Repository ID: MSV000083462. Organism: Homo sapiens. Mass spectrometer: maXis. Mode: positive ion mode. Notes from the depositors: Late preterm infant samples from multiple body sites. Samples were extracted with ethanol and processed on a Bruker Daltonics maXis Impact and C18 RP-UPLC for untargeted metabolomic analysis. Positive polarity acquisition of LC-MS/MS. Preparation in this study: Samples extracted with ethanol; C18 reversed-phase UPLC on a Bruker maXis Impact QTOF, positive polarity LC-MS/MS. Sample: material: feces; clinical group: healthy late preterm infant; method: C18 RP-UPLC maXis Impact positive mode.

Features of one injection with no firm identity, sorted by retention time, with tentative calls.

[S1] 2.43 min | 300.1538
212.109:5 211.107:36[C10H15N2O3+] 169.096:14[C8H13N2O2+] 142.103:7 141.101:100[C7H13N2O+] 113.106:25[C6H13N2+] 96.079:6[C6H10N+] 85.038:10[C3H5N2O+]
Assignment: C13H22N3O5+; most likely C13H21N3O5 as [M+H]+. No structure assigned. Likely class: Carboxylic acids and derivatives.

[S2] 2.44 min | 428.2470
374.118:4 246.143:4[C10H20N3O4+] 197.127:8[C10H17N2O2+] 184.116:10 183.112:100[C9H15N2O2+] 170.137:7 169.133:34[C9H17N2O+] 156.120:5 155.117:52[C8H15N2O+] 133.061:11[C4H9N2O3+] 127.122:13[C7H15N2+] 98.095:10[C6H12N+] 86.095:8[C5H12N+] 84.080:5[C5H10N+]
Assignment: C19H34N5O6+; most likely C19H33N5O6 as [M+H]+. No structure assigned. Likely class: Carboxylic acids and derivatives.

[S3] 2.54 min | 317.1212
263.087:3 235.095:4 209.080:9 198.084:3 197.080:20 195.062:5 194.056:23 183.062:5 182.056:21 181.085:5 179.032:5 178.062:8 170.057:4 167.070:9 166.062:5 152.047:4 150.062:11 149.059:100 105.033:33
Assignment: [M+H]+ of C18H18O5; best candidate, uncertain: Diethylene glycol dibenzoate, O=C(OCCOCCOC(=O)c1ccccc1)c1ccccc1. The selected precursor is its M+2 isotope peak.

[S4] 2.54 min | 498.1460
403.088:5 317.083:4 283.149:5 281.134:4 259.065:4[C11H15O5S+] 251.124:10 251.089:4 229.068:4 227.089:9 209.079:16 197.079:7 195.063:4 194.058:5 186.085:8 185.080:100 170.056:6 167.068:5 154.061:9 153.054:20 133.048:5 97.027:5 87.041:4
Assignment: Ion formula probably C19H29N3NaO9S+. Another ion of the same compound would help confirm this.

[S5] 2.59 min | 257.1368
165.091:7[C10H13O2+] 163.076:3 138.062:7 137.059:100[C8H9O2+] 133.064:28[C9H9O+] 122.035:7 117.069:4 105.069:21[C8H9+]
Assignment: [M+H]+ of C13H20O5; best candidate, uncertain: 2-[4-(3-Hydroxypropyl)-2-methoxyphenoxy]-1,3-propanediol, COc1cc(CCCO)ccc1OC(CO)CO.
Ranked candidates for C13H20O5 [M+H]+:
2-[4-(3-Hydroxypropyl)-2-methoxyphenoxy]-1,3-propanediol, COc1cc(CCCO)ccc1OC(CO)CO (0.62)
not listed (0.38)

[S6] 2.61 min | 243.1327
197.128:9[C10H17N2O2+] 132.101:20[C6H14NO2+] 86.095:70[C5H12N+] 85.047:5 84.043:100[C4H6NO+]
Assignment: C11H19N2O4+; most likely C11H18N2O4 as [M+H]+. No structure assigned. Likely class: Carboxylic acids and derivatives.
Ranked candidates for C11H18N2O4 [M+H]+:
Pyroglutamylleucine, CC(C)CC(NC(=O)C1CCC(=O)N1)C(=O)O (0.26)
not listed (0.74)

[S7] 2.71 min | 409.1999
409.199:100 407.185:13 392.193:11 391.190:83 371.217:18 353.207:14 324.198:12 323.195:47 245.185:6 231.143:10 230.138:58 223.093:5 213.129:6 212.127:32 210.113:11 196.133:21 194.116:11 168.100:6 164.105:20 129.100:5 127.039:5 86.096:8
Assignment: Mass differences fit H2O to 391.190. Low-mass fragments fit 86.096 C5H12N+. Tentative formulas, best first: C17H33N2O7S+ (95% of fragment height); C20H29N2O7+ (87% of fragment height).

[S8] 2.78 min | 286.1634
284.155:10 266.144:5 240.160:10[C13H22NO3+] 196.074:8 181.052:4 173.065:9 172.060:100[C7H10NO4+] 168.077:12 167.066:4 154.049:10[C7H8NO3+] 153.054:14[C8H9O3+] 149.094:5[C10H13O+] 149.058:6[C9H9O2+] 144.065:47[C6H10NO3+] 142.088:4 128.070:10[C6H10NO2+] 126.054:15[C6H8NO2+] 125.060:4 119.051:4[C8H7O+] 105.034:6[C7H5O+] 99.042:4[C5H7O2+] 70.065:5[C4H8N+]
Assignment: C14H24NO5+; most likely C14H23NO5 as [M+H]+. No structure assigned.

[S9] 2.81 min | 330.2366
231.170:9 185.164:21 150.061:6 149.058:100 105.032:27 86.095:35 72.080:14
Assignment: Low-mass fragments fit 86.095 C5H12N+, 72.080 C4H10N+. Possible markers: 86.095 (leucine or isoleucine immonium).

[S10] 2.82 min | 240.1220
240.121:36[precursor] 149.095:4 127.056:5 126.054:100[C6H8NO2+] 111.031:11 105.031:5 95.046:5
Assignment: C12H18NO4+; most likely C12H17NO4 as [M+H]+. No structure assigned.

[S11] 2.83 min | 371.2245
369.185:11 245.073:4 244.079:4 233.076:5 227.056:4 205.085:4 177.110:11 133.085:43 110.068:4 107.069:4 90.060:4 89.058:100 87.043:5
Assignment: Ion formula probably C16H35O9+. Another ion of the same compound would help confirm this. Some main peaks are unassigned, so the spectrum may be mixed.

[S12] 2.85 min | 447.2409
305.092:4 297.102:5[C8H17N4O8+] 293.150:8 245.128:5[C14H17N2O2+] 237.157:4 232.073:7 229.117:24[C10H17N2O4+] 219.135:12[C9H19N2O4+] 213.113:15 202.126:10 201.122:100[C9H17N2O3+] 201.082:5 199.105:6[C4H15N4O5+] 188.091:4[C8H14NO4+] 171.111:5[C8H15N2O2+] 167.068:15[C4H11N2O5+] 165.049:4 163.075:7[C10H11O2+] 155.118:5[C8H15N2O+] 87.099:6 87.043:11[C4H7O2+] 86.095:54[C5H12N+]
Assignment: Ion formula probably C19H35N4O8+. A better scan would help confirm this.

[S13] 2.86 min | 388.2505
371.224:10[C16H35O9+] 233.078:9 207.138:16[C13H19O2+] 189.126:17[C13H17O+] 177.111:16[C8H17O4+] 161.132:27[C12H17+] 153.090:19[C9H13O2+] 151.075:16[C9H11O2+] 147.114:11 137.095:100[C9H13O+] 137.059:9[C8H9O2+] 135.116:13[C10H15+] 135.081:11[C9H11O+] 133.084:38 128.102:16 123.080:31[C8H11O+] 121.103:9 121.063:9 114.091:25 109.064:11[C7H9O+] 89.059:83[C4H9O2+] 86.095:18
Assignment: Ion formula C16H38NO9+; adduct and structure open. Likely class: Organooxygen compounds. A better scan would help confirm this.

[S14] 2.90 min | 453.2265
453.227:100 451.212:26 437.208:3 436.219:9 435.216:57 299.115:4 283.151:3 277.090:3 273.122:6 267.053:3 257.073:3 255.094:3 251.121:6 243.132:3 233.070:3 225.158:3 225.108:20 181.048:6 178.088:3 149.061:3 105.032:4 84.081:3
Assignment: Mass differences fit H2O to 435.216. Low-mass fragments fit 84.081 C5H10N+. Tentative formulas, best first: C22H33N2O8+ (96% of fragment height).

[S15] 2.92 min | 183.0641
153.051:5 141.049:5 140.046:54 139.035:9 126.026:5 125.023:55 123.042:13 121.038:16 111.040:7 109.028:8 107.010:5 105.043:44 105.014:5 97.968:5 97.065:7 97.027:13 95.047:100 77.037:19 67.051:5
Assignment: Ion formula C9H11O4+; adduct and structure open. Some main peaks are unassigned, so the spectrum may be mixed.

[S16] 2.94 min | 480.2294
462.218:11[C23H32N3O7+] 445.210:7 444.210:30[C23H30N3O6+] 426.200:12[C23H28N3O5+] 408.189:5[C23H26N3O4+] 397.192:13 396.188:50 331.127:7[C17H19N2O5+] 283.107:9 248.147:8[C11H22NO5+] 239.138:8[C12H19N2O3+] 231.140:14 230.137:100[C11H20NO4+] 212.127:26[C11H18NO3+] 205.096:16[C11H13N2O2+] 196.132:15[C11H18NO2+] 194.116:11[C11H16NO2+] 188.069:19[C11H10NO2+] 164.106:25[C10H14NO+] 130.065:8[C9H8N+] 128.106:6[C7H14NO+] 86.095:11[C5H12N+]
Assignment: C23H34N3O8+; most likely C23H33N3O8 as [M+H]+. No structure assigned. Likely class: Carboxylic acids and derivatives. A better scan would help confirm this.
Ranked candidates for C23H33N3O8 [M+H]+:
CC(C)CC(NCC(=O)C(O)C(O)C(O)CO)C(=O)NC(Cc1c[nH]c2ccccc12)C(=O)O (in silico) (0.12)
CCC(C)C(NCC(=O)C(O)C(O)C(O)CO)C(=O)NC(Cc1c[nH]c2ccccc12)C(=O)O (in silico) (0.04)
not listed (0.84)

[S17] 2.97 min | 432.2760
416.256:4 415.252:18[C18H39O10+] 371.225:5[C16H35O9+] 327.196:4 249.061:4 239.147:4 231.052:4 221.135:6[C17H17+] 177.111:36[C8H17O4+] 174.111:3 164.105:3 134.090:8 133.085:100[C6H13O3+] 129.102:3 105.031:3 90.062:8 89.059:70[C4H9O2+] 86.096:3
Assignment: [M+NH4]+ of C18H38O10, probably Nonaethylene glycol, OCCOCCOCCOCCOCCOCCOCCOCCOCCO. Likely class: Organooxygen compounds.
Ranked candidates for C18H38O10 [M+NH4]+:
Nonaethylene glycol, OCCOCCOCCOCCOCCOCCOCCOCCOCCO (0.77)
not listed (0.23)

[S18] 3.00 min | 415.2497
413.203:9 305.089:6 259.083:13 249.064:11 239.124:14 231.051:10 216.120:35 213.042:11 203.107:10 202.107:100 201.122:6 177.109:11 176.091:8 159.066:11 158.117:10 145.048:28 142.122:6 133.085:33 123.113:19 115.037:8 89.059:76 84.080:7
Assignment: Ion formula probably C18H39O10+. Some main peaks are unassigned, so the spectrum may be mixed.

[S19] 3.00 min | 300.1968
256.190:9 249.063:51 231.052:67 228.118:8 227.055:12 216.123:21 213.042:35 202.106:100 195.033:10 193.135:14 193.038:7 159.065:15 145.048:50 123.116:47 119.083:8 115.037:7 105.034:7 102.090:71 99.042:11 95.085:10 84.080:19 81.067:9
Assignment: Low-mass fragments fit 84.080 C5H10N+. Possible markers: 84.080 (lysine or pipecolate immonium).

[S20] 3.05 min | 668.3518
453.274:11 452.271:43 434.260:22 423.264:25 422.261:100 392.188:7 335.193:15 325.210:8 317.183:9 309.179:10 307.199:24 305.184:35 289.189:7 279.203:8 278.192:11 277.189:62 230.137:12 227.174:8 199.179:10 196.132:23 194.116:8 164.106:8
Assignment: Not annotated.

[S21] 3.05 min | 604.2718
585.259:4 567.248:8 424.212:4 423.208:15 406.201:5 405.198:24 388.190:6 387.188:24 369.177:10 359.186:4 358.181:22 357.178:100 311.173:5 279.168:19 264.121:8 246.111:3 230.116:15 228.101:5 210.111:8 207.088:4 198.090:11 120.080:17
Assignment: Tentative formulas, best first: C31H42NO11+ (100% of fragment height).

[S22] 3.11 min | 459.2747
457.215:7 422.162:5 317.096:6 299.140:5 283.175:7[C12H27O7+] 267.151:7 253.140:6 253.113:5 249.108:9 246.126:8 245.072:5 233.076:8 229.113:5 217.082:5 212.128:6 186.114:5 177.110:36[C8H17O4+] 167.113:6 151.040:5[C8H7O3+] 133.085:100[C6H13O3+] 90.061:7 89.058:89
Assignment: [M+H]+ of C20H42O11, probably decaethylene glycol, OCCOCCOCCOCCOCCOCCOCCOCCOCCOCCO. A better scan would help confirm this.
Ranked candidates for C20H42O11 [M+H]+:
decaethylene glycol, OCCOCCOCCOCCOCCOCCOCCOCCOCCOCCO (0.80)
not listed (0.20)
